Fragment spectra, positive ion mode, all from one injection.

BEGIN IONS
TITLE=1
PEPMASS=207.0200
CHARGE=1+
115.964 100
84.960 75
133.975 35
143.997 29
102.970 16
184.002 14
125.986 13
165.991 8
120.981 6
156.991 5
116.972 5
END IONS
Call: Reads as inorganic or metal-containing ion. Observed at 494 s.

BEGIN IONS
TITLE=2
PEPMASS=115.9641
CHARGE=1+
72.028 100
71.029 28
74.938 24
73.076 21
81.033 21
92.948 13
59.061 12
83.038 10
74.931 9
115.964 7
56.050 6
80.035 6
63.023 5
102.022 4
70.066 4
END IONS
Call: Probably not a sample metabolite as such: nickel adduct ion, NiC2H4NO+. A better scan would help confirm this. Observed at 494 s.

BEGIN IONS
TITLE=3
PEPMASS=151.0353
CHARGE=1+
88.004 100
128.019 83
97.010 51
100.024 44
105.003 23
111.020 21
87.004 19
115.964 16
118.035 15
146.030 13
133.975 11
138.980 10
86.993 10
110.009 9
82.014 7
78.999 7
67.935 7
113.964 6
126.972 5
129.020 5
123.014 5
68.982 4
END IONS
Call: Probably not a sample metabolite as such: magnesium adduct ion, MgC5H7N2O2+. A better scan would help confirm this. Observed at 495 s.

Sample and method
Source given for the study: environmental samples
MS platform: Q Exactive
Preparation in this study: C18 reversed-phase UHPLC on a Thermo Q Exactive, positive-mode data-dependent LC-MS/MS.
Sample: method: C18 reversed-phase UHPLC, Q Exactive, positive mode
Project: EMP 500 Metabolomics
Accession: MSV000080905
